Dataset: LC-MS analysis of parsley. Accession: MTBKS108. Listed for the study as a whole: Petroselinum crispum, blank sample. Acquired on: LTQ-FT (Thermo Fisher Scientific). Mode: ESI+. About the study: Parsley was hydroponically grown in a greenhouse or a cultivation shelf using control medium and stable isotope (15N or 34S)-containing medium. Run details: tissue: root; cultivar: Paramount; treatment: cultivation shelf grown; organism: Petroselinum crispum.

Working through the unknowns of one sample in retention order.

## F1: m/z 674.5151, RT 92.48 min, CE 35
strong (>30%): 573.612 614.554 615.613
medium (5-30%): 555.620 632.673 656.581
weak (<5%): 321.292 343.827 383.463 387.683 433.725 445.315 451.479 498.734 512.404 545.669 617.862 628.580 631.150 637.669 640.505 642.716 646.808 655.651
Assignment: Likely inorganic or metal-containing ion. Estimated probability 0.65.

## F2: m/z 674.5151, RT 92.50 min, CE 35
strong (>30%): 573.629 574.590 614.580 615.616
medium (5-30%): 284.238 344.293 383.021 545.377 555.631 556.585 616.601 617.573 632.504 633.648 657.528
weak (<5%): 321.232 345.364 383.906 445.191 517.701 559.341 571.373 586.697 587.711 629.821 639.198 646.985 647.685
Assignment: Likely inorganic or metal-containing ion. Estimated probability 0.65.

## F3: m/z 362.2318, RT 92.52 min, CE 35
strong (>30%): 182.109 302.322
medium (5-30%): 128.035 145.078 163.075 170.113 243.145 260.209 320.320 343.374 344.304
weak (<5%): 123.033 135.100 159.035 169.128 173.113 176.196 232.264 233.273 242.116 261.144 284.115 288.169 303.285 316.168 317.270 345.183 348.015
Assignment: Ion formula probably C21H32NO4+. Estimated probability 0.54.
Assigned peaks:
  128.035 C5H6NO3+
  163.075 C10H11O2+
  182.109 C14H14+•

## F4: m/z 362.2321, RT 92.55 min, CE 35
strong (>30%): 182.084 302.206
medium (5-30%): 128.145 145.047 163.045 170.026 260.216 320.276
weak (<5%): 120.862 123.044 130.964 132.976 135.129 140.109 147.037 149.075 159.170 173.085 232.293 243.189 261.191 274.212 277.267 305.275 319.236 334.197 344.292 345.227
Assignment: Ion formula probably C21H32NO4+. Much of the strong signal is not assigned to this ion.

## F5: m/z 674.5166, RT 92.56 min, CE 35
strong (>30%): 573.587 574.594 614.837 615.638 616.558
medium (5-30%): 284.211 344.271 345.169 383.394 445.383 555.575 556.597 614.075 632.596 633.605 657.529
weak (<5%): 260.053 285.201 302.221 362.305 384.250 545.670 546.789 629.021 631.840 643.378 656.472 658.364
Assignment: Likely inorganic or metal-containing ion. Estimated probability 0.65.

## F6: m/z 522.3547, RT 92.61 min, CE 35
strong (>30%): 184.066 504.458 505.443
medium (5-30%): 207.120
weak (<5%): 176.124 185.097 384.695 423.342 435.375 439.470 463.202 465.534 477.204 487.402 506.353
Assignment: Ion formula probably C26H53NO7P+. A better scan would help confirm this. Much of the strong signal is not assigned to this ion.

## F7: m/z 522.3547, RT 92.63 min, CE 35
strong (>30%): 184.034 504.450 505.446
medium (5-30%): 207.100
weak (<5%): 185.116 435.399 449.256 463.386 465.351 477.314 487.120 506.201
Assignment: Ion formula probably C26H53NO7P+. A better scan would help confirm this. Much of the strong signal is not assigned to this ion.

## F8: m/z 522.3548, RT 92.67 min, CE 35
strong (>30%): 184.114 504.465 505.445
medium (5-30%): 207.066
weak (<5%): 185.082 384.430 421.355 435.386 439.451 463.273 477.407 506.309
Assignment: Ion formula probably C26H53NO7P+. A better scan would help confirm this. Much of the strong signal is not assigned to this ion.

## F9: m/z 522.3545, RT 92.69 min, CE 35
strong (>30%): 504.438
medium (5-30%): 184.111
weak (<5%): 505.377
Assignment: Ion formula probably C26H53NO7P+. A better scan would help confirm this. Much of the strong signal is not assigned to this ion.

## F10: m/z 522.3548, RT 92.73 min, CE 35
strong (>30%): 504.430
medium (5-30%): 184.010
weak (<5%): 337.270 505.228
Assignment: Ion formula probably C26H53NO7P+. A better scan would help confirm this. Much of the strong signal is not assigned to this ion.

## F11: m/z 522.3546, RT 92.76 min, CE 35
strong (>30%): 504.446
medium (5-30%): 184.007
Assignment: Ion formula probably C26H53NO7P+. A better scan would help confirm this. Much of the strong signal is not assigned to this ion.

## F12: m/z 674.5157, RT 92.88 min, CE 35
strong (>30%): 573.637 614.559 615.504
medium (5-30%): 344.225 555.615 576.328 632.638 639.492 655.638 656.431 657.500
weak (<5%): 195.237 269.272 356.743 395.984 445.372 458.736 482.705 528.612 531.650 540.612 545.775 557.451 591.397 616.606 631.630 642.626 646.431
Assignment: Likely inorganic or metal-containing ion. Estimated probability 0.65.

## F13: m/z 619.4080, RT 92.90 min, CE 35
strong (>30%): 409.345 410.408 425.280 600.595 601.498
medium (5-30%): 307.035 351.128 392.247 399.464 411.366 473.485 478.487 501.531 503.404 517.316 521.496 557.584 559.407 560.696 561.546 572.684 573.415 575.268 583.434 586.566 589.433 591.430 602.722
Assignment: Tentatively Volasertib, CCC1C(=O)N(C)c2cnc(Nc3ccc(C(=O)NC4CCC(N5CCN(CC6CC6)CC5)CC4)cc3OC)nc2N1C(C)C (C34H50N8O3, [M+H]+). Much of the strong signal is not assigned to this ion.

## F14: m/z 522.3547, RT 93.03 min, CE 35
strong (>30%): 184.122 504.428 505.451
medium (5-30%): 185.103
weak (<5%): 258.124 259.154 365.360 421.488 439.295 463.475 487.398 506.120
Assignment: Ion formula probably C26H53NO7P+. A better scan would help confirm this. Much of the strong signal is not assigned to this ion.

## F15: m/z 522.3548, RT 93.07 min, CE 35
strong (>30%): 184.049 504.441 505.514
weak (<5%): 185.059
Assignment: Ion formula probably C26H53NO7P+. A better scan would help confirm this. Much of the strong signal is not assigned to this ion.

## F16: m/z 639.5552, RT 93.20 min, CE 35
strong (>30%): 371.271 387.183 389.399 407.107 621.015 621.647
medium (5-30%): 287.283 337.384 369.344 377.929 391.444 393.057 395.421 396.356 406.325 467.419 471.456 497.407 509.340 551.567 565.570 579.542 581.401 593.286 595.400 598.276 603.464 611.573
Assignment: Ion formula probably C39H75O6+. A better scan would help confirm this. Much of the strong signal is not assigned to this ion.

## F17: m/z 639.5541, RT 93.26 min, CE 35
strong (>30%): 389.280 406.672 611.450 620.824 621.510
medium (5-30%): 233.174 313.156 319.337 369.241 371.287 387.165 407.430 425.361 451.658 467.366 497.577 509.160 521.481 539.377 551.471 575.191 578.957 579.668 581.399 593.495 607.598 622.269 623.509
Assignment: Ion formula probably C39H75O6+. A better scan would help confirm this. Much of the strong signal is not assigned to this ion.

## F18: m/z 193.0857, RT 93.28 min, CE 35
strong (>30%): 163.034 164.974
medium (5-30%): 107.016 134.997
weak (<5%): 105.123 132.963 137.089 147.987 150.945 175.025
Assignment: Ion formula probably C11H13O3+. A better scan would help confirm this. Much of the strong signal is not assigned to this ion. The spectrum may be mixed.

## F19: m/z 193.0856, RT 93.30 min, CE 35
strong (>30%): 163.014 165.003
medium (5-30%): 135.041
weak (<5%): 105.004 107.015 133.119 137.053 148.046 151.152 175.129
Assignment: Ion formula probably C11H13O3+. A better scan would help confirm this. Much of the strong signal is not assigned to this ion. The spectrum may be mixed.
